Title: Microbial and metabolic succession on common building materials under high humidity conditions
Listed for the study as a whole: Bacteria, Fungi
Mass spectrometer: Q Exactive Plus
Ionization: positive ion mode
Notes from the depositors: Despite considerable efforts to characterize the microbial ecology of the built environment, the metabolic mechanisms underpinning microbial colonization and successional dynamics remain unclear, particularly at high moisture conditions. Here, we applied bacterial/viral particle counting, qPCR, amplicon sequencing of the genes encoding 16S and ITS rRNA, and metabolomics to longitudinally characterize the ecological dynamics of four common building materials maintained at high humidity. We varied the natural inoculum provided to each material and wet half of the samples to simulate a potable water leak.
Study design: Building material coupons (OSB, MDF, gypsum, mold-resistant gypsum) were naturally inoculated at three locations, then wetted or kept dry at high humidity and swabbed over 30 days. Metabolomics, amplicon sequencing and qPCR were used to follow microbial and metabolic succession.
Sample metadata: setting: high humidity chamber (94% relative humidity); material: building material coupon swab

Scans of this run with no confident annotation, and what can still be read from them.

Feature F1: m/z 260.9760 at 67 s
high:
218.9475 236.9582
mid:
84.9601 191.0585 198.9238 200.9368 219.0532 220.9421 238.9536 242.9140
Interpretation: Likely inorganic or metal-containing ion.

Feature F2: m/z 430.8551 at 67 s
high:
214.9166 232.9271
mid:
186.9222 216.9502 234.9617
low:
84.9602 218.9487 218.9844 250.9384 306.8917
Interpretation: Likely inorganic or metal-containing ion.

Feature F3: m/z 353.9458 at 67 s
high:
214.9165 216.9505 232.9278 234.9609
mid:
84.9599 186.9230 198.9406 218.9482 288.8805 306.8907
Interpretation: Likely inorganic or metal-containing ion.

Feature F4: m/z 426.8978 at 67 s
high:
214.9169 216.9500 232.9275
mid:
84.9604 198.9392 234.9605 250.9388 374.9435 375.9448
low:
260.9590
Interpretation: Likely inorganic or metal-containing ion.

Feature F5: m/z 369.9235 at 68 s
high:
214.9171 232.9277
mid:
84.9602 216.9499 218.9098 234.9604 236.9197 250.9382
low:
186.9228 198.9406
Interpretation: Likely inorganic or metal-containing ion.

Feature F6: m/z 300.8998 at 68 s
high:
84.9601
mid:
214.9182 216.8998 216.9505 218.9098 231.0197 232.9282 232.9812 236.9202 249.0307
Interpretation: Likely inorganic or metal-containing ion.

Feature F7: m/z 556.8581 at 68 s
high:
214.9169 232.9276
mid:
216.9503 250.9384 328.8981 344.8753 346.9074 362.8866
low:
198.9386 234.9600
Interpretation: Likely inorganic or metal-containing ion.

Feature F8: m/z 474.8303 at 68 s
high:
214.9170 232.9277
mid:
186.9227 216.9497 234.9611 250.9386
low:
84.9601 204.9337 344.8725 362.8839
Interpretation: Likely inorganic or metal-containing ion.

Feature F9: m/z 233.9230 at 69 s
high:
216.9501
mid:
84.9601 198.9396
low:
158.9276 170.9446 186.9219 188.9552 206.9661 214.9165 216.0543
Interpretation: Likely inorganic or metal-containing ion.

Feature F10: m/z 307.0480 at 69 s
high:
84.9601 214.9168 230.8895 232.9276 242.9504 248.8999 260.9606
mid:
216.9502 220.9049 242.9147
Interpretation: Likely inorganic or metal-containing ion.

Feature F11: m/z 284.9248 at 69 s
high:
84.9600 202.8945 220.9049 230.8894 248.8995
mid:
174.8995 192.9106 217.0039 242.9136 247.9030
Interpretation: Likely inorganic or metal-containing ion.

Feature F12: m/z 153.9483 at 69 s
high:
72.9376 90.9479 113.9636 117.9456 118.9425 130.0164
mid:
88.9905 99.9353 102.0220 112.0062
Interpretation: Likely inorganic or metal-containing ion. This scan alone may not settle the call.

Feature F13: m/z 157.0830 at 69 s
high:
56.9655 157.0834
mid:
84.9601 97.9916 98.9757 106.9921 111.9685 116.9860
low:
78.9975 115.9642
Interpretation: Ion formula probably C6H14NaO3+. This scan alone may not settle the call. Much of the strong signal is not assigned to this ion.

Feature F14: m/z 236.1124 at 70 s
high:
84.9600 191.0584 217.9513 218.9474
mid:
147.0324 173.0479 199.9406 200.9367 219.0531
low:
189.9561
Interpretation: Likely formula C9H14O6 ([M+NH4]+, ion C9H18NO6+). Much of the strong signal is not assigned to this ion.

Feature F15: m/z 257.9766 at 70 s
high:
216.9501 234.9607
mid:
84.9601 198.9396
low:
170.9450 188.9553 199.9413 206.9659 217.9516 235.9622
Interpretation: Likely inorganic or metal-containing ion.

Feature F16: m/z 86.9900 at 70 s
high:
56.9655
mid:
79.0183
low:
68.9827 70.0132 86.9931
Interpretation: Likely inorganic or metal-containing ion.

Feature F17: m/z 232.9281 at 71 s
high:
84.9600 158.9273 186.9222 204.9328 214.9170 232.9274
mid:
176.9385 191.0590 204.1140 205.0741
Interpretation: Likely inorganic or metal-containing ion.

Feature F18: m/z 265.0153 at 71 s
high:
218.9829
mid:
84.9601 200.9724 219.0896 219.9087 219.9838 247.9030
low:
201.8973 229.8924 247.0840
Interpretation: Likely inorganic or metal-containing ion.

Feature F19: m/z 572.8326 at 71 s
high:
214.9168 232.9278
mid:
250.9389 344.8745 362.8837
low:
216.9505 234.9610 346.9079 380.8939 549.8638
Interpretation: Likely inorganic or metal-containing ion.

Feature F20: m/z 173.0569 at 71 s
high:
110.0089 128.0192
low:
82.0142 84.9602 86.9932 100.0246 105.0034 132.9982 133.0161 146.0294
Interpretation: Ion formula probably C6H14KO3+. This ion alone may not settle the call. Much of the strong signal is not assigned to this ion.

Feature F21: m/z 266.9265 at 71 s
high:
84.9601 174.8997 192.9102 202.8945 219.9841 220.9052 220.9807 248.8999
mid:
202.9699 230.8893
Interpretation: Likely inorganic or metal-containing ion.

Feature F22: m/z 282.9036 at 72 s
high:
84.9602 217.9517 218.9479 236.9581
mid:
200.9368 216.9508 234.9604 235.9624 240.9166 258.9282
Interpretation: Likely inorganic or metal-containing ion.

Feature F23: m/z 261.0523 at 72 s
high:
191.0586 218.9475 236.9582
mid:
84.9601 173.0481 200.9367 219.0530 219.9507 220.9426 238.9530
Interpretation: Probably not a sample metabolite as such: iron adduct ion, FeC8H17N2O4+.

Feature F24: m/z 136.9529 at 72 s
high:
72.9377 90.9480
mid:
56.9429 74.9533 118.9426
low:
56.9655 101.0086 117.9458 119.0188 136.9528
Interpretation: Likely inorganic or metal-containing ion.

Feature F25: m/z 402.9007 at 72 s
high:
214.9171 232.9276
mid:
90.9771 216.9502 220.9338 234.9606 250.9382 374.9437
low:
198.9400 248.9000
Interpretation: Likely inorganic or metal-containing ion.

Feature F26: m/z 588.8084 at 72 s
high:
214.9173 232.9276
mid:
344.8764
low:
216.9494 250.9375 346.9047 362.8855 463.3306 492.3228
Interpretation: Likely inorganic or metal-containing ion.

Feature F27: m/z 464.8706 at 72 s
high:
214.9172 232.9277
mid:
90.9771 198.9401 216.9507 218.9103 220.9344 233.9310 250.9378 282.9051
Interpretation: Likely inorganic or metal-containing ion.

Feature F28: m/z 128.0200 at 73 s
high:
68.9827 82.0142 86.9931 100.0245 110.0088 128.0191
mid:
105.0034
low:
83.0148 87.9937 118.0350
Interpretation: Probably not a sample metabolite as such: magnesium adduct ion, MgC3H6NO3+.

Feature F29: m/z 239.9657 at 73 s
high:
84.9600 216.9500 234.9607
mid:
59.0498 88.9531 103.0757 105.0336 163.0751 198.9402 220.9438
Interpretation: Likely inorganic or metal-containing ion.

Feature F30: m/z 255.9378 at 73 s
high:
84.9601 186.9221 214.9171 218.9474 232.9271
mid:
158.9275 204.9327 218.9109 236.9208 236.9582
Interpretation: Likely inorganic or metal-containing ion.
